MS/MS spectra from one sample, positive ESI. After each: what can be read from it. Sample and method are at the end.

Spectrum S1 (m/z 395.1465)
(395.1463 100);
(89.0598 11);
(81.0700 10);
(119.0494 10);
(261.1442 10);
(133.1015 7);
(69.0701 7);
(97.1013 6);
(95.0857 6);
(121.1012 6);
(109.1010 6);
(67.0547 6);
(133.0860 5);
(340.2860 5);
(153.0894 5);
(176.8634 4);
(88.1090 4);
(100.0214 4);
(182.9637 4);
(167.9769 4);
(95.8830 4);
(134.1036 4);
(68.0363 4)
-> Ion formula probably C21H24NaO6+. Observed at 274 s.
Annotated peaks: 67.0547 = C5H7+; 69.0701 = C5H9+; 81.0700 = C6H9+; 95.0857 = C7H11+; 97.1013 = C7H13+; 109.1010 = C8H13+; 119.0494 = C8H7O+; 121.1012 = C9H13+; 133.1015 = C10H13+; 153.0894 = C7H14NaO2+; 395.1463 = precursor

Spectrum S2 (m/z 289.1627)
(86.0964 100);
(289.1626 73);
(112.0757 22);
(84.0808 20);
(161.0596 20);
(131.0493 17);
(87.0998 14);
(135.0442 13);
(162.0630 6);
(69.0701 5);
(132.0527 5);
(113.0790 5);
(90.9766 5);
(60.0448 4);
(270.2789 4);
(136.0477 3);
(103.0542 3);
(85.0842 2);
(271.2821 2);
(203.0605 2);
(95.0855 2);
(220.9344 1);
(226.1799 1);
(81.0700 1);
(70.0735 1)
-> [M+H]+ of C17H21NO3; a weak lead is Piperanine, O=C(C=CCCc1ccc2c(c1)OCO2)N1CCCCC1 or something close to it. Likely class: Benzodioxoles. What was isolated is the M+1 isotope of that ion. Observed at 277 s.

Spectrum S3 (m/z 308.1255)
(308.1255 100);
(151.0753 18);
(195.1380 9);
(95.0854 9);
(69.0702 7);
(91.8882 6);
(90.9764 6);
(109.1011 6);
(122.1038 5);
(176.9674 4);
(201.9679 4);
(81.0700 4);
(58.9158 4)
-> Likely Piperine, O=C(C=CC=Cc1ccc2c(c1)OCO2)N1CCCCC1 (C17H19NO3, [M+Na]+). Likely class: Benzodioxoles. Another ion of the same compound would help confirm this. Observed at 278 s.
Annotated peaks: 69.0702 = C5H9+; 81.0700 = C6H9+; 95.0854 = C7H11+; 109.1011 = C8H13+; 151.0753 = C9H11O2+; 308.1255 = precursor

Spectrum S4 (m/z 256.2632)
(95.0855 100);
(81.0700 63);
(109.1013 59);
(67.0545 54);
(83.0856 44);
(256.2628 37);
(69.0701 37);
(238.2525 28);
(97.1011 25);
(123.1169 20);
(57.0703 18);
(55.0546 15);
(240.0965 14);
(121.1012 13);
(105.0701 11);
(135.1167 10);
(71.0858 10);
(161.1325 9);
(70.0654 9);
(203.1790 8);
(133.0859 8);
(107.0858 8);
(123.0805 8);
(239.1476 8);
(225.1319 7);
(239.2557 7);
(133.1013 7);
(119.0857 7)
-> The ion is C16H34NO+. Observed at 279 s.
Annotated peaks: 55.0546 = C4H7+; 57.0703 = C4H9+; 67.0545 = C5H7+; 69.0701 = C5H9+; 70.0654 = C4H8N+; 71.0858 = C5H11+; 81.0700 = C6H9+; 83.0856 = C6H11+; 95.0855 = C7H11+; 97.1011 = C7H13+; 107.0858 = C8H11+; 109.1013 = C8H13+; 121.1012 = C9H13+; 123.1169 = C9H15+; 135.1167 = C10H15+; 238.2525 = C16H32N+; 256.2628 = precursor
Possible structures for C16H33NO [M+H]+ (probability): 2-aminohexadec-3-en-1-ol, CCCCCCCCCCCCC=CC(N)CO 0.30; 1-aminohexadecan-2-one, CCCCCCCCCCCCCCC(=O)CN 0.14; none of these 0.56

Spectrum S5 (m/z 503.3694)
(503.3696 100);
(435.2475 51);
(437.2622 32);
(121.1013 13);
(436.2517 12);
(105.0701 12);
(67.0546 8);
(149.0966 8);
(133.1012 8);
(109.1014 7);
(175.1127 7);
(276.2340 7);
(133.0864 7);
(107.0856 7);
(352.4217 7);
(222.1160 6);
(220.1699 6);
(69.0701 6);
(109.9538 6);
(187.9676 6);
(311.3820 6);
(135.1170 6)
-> Low-mass fragments fit 149.0966 C10H13O+, 135.1170 C10H15+, 133.1012 C10H13+, 133.0864 C6H13O3+, 121.1013 C9H13+, 109.1014 C8H13+, 107.0856 C8H11+, 105.0701 C8H9+, 69.0701 C5H9+, 67.0546 C5H7+. Observed at 281 s.

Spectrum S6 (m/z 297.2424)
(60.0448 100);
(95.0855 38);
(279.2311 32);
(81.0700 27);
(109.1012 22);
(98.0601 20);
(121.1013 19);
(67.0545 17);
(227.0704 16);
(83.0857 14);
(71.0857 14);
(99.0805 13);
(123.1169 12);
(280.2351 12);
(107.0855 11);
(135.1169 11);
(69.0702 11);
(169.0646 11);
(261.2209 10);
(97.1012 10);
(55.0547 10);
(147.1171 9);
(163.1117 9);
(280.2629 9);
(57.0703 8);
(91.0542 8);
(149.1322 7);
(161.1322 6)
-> The ion is C18H33O3+. Observed at 287 s.
Annotated peaks: 55.0547 = C4H7+; 57.0703 = C4H9+; 67.0545 = C5H7+; 69.0702 = C5H9+; 71.0857 = C5H11+; 81.0700 = C6H9+; 83.0857 = C6H11+; 91.0542 = C7H7+; 95.0855 = C7H11+; 97.1012 = C7H13+; 99.0805 = C6H11O+; 107.0855 = C8H11+; 109.1012 = C8H13+; 121.1013 = C9H13+; 123.1169 = C9H15+; 135.1169 = C10H15+; 147.1171 = C11H15+; 149.1322 = C11H17+; 161.1322 = C12H17+; 163.1117 = C11H15O+; 261.2209 = C18H29O+; 279.2311 = C18H31O2+

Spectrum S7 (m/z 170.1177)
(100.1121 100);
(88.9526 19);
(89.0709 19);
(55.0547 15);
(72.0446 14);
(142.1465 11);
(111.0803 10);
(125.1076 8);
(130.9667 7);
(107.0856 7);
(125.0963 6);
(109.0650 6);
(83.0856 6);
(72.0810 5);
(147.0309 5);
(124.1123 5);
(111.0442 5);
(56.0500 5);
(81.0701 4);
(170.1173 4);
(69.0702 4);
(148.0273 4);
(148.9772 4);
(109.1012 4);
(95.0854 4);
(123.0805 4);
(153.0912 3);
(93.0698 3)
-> C9H16NO2+; most likely C9H15NO2 as [M+H]+. No structure assigned. Observed at 294 s.
Annotated peaks: 55.0547 = C4H7+; 56.0500 = C3H6N+; 69.0702 = C5H9+; 72.0446 = C3H6NO+; 72.0810 = C4H10N+; 81.0701 = C6H9+; 83.0856 = C6H11+; 100.1121 = C6H14N+; 107.0856 = C8H11+; 109.0650 = C7H9O+; 111.0442 = C6H7O2+; 111.0803 = C7H11O+; 124.1123 = C8H14N+; 125.0963 = C8H13O+; 170.1173 = precursor

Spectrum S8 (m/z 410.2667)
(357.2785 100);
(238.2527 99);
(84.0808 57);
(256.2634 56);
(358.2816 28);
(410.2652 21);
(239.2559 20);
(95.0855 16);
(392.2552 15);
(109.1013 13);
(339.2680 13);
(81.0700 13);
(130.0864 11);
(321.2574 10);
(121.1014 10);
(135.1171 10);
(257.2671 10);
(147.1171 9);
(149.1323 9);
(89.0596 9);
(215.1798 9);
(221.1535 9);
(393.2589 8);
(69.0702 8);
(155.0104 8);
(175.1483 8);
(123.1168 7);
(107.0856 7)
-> C19H41NO6P+; most likely C19H40NO6P as [M+H]+. No structure assigned. Observed at 294 s.
Annotated peaks: 69.0702 = C5H9+; 81.0700 = C6H9+; 84.0808 = C5H10N+; 89.0596 = C4H9O2+; 95.0855 = C7H11+; 107.0856 = C8H11+; 109.1013 = C8H13+; 121.1014 = C9H13+; 123.1168 = C9H15+; 130.0864 = C6H12NO2+; 135.1171 = C10H15+; 147.1171 = C11H15+; 149.1323 = C11H17+; 155.0104 = C3H8O5P+; 175.1483 = C13H19+; 215.1798 = C16H23+; 221.1535 = C14H21O2+; 238.2527 = C16H32N+; 256.2634 = C16H34NO+; 392.2552 = C19H39NO5P+; 410.2652 = precursor

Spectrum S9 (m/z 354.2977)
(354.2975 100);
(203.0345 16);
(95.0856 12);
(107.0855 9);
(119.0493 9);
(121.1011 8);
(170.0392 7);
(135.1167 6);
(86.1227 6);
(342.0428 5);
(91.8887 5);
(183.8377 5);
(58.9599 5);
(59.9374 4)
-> Ion formula probably C19H41NNaO3+. Another ion of the same compound would help confirm this. Observed at 294 s.

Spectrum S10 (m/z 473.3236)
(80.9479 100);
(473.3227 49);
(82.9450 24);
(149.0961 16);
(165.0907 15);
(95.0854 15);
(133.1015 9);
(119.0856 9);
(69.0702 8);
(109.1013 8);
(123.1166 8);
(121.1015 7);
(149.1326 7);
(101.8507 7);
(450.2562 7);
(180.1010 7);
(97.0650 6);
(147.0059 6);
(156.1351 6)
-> The ion is C27H46NaO5+. Another ion of the same compound would help confirm this. Some main peaks are unassigned, so the spectrum may be mixed. Observed at 301 s.

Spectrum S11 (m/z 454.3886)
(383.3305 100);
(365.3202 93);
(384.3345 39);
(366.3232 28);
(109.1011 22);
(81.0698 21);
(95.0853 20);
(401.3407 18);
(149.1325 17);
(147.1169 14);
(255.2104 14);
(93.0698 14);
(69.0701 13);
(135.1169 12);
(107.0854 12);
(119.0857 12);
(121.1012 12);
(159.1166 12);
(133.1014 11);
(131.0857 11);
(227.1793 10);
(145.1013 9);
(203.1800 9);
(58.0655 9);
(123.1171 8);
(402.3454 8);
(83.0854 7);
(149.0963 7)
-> [M+NH4]+ of C27H48O4; probably 5beta-cholestane-3alpha,7alpha,12alpha,26-tetrol, CC(CO)CCCC(C)C1CCC2C3C(O)CC4CC(O)CCC4(C)C3CC(O)C12C or a near isomer. Likely class: Steroids and steroid derivatives. Observed at 302 s.
Annotated peaks: 69.0701 = C5H9+; 81.0698 = C6H9+; 83.0854 = C6H11+; 93.0698 = C7H9+; 95.0853 = C7H11+; 107.0854 = C8H11+; 109.1011 = C8H13+; 119.0857 = C9H11+; 121.1012 = C9H13+; 123.1171 = C9H15+; 131.0857 = C10H11+; 133.1014 = C10H13+; 135.1169 = C10H15+; 145.1013 = C11H13+; 147.1169 = C11H15+; 149.0963 = C10H13O+; 149.1325 = C11H17+; 159.1166 = C12H15+; 203.1800 = C15H23+; 227.1793 = C17H23+; 365.3202 = C27H41+; 383.3305 = C27H43O+; 401.3407 = C27H45O2+
Possible structures for C27H48O4 [M+NH4]+ (probability): Cholestane-3,7,12,25-tetrol, CC(CCCC(C)(C)O)C1CCC2C3C(O)CC4CC(O)CCC4(C)C3CC(O)C12C 0.11; 5beta-cholestane-3alpha,7alpha,12alpha,26-tetrol, CC(CO)CCCC(C)C1CCC2C3C(O)CC4CC(O)CCC4(C)C3CC(O)C12C 0.08; 5beta-cholestane-3alpha,7alpha,12alpha,24-tetrol, CC(C)C(O)CCC(C)C1CCC2C3C(O)CC4CC(O)CCC4(C)C3CC(O)C12C 0.05; 5beta-Cholestane-3alpha,7alpha,12alpha,23-tetrol, CC(C)CC(O)CC(C)C1CCC2C3C(O)CC4CC(O)CCC4(C)C3CC(O)C12C 0.03; none of these 0.73

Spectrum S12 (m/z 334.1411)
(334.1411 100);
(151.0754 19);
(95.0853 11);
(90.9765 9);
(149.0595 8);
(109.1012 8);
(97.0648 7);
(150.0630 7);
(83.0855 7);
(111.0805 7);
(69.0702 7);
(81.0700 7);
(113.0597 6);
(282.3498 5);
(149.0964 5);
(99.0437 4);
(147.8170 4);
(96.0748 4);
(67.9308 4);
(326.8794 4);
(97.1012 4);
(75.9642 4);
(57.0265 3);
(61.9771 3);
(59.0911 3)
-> Tentatively Piperettine, O=C(C=CC=CC=Cc1ccc2c(c1)OCO2)N1CCCCC1 (C19H21NO3, [M+Na]+). Likely class: Benzodioxoles. Another ion of the same compound would help confirm this. Observed at 304 s.
Annotated peaks: 69.0702 = C5H9+; 81.0700 = C6H9+; 83.0855 = C6H11+; 95.0853 = C7H11+; 97.0648 = C6H9O+; 97.1012 = C7H13+; 99.0437 = C5H7O2+; 109.1012 = C8H13+; 111.0805 = C7H11O+; 113.0597 = C6H9O2+; 149.0595 = C9H9O2+; 149.0964 = C10H13O+; 151.0754 = C9H11O2+; 334.1411 = precursor

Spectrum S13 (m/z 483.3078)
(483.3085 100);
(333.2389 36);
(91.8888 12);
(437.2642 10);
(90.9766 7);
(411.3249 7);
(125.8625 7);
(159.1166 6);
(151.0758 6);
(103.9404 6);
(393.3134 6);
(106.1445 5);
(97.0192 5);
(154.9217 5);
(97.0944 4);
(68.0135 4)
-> Ion formula probably C28H44NaO5+. A better scan would help confirm this. Observed at 306 s.

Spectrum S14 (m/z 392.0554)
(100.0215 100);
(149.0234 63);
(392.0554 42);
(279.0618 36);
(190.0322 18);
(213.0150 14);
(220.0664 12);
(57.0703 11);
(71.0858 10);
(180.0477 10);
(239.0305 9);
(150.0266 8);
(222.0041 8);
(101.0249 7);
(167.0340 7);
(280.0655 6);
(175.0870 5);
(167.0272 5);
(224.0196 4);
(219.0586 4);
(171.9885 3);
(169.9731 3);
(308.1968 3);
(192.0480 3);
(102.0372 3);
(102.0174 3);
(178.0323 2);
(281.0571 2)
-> Tentative formulas, best first: C11H19N3NaO7S2+ (96% of fragment height). The first would be C11H19N3O7S2 as [M+Na]+. Assuming C11H19N3NaO7S2+: assigned ions: 279.0618 C7H16N2NaO6S+, 219.0586 C5H12N2NaO6+, 180.0477 C9H10NOS+, 175.0870 C10H11N2O+, 167.0340 C8H7O4+, 167.0272 C7H7N2OS+, 149.0234 C8H5O3+, 100.0215 C4H6NS+, 71.0858 C5H11+, 57.0703 C4H9+. Observed at 308 s.

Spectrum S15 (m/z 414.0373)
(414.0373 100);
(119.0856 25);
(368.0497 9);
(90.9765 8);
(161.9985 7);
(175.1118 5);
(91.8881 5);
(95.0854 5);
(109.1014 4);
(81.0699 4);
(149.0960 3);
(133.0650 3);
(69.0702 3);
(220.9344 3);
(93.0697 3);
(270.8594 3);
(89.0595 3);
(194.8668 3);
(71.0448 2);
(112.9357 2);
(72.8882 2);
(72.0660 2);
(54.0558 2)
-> Low-mass fragments fit 149.0960 C10H13O+, 119.0856 C9H11+, 109.1014 C8H13+, 95.0854 C7H11+, 93.0697 C7H9+, 89.0595 C4H9O2+, 81.0699 C6H9+, 69.0702 C5H9+. Observed at 309 s.

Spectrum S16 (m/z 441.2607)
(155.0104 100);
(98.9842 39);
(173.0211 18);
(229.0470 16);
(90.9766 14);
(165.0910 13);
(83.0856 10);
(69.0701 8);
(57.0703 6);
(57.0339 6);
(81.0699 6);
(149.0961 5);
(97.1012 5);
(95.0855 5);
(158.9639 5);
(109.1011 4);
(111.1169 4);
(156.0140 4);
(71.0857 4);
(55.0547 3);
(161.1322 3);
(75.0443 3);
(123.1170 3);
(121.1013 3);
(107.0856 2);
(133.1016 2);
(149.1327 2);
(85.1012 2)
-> A weak lead: LPG O-14:1, C20H41O8P, [M+H]+. Observed at 310 s.
Annotated peaks: 57.0339 = C3H5O+; 57.0703 = C4H9+; 69.0701 = C5H9+; 81.0699 = C6H9+; 83.0856 = C6H11+; 95.0855 = C7H11+; 97.1012 = C7H13+; 98.9842 = H4O4P+; 109.1011 = C8H13+; 111.1169 = C8H15+; 149.0961 = C10H13O+; 155.0104 = C3H8O5P+; 165.0910 = C10H13O2+; 173.0211 = C3H10O6P+; 229.0470 = C6H14O7P+

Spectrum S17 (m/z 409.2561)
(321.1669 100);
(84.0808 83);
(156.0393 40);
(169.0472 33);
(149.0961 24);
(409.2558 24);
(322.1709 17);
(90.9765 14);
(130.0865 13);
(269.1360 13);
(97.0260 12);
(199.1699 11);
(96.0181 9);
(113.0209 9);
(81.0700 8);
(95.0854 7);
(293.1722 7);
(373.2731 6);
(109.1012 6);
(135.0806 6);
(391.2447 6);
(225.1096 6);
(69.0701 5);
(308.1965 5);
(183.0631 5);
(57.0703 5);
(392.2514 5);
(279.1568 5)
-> Low-mass fragments fit 149.0961 C10H13O+, 135.0806 C9H11O+, 130.0865 C6H12NO2+, 109.1012 C8H13+, 95.0854 C7H11+, 84.0808 C5H10N+, 81.0700 C6H9+, 69.0701 C5H9+, 57.0703 C4H9+. Observed at 311 s.

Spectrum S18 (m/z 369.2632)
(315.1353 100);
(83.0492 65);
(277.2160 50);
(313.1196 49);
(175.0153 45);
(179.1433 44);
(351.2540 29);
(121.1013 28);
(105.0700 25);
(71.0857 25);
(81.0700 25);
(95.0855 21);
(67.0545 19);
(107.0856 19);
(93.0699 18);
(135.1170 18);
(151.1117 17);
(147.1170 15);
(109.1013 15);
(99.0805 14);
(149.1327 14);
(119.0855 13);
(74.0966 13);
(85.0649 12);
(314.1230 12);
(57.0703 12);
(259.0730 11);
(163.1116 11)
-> C21H37O5+; most likely C21H36O5 as [M+H]+. No structure assigned. Observed at 312 s.
Annotated peaks: 57.0703 = C4H9+; 67.0545 = C5H7+; 71.0857 = C5H11+; 81.0700 = C6H9+; 83.0492 = C5H7O+; 85.0649 = C5H9O+; 93.0699 = C7H9+; 95.0855 = C7H11+; 99.0805 = C6H11O+; 105.0700 = C8H9+; 107.0856 = C8H11+; 109.1013 = C8H13+; 119.0855 = C9H11+; 121.1013 = C9H13+; 135.1170 = C10H15+; 147.1170 = C11H15+; 149.1327 = C11H17+; 151.1117 = C10H15O+; 163.1116 = C11H15O+; 179.1433 = C12H19O+; 277.2160 = C18H29O2+; 351.2540 = C21H35O4+

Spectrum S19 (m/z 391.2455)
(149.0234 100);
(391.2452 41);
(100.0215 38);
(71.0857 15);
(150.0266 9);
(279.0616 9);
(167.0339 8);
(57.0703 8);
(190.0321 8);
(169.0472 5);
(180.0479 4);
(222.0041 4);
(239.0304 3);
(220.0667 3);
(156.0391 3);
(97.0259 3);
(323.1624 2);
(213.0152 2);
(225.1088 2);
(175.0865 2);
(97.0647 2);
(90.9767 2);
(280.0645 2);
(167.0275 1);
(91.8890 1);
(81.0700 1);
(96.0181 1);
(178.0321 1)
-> C21H36NaO5+; most likely C21H36O5 as [M+Na]+. No structure assigned. Another ion of the same compound would help confirm this. Observed at 312 s.
Annotated peaks: 57.0703 = C4H9+; 71.0857 = C5H11+; 149.0234 = C8H5O3+; 167.0339 = C8H7O4+; 169.0472 = C6H10NaO4+; 391.2452 = precursor

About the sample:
Organism: Homo sapiens
Instrument: Q Exactive
Material: stool
Method: positive mode, Q Exactive
Clinical group: schizophrenia
Title: Schizophrenia and aging study
Accession: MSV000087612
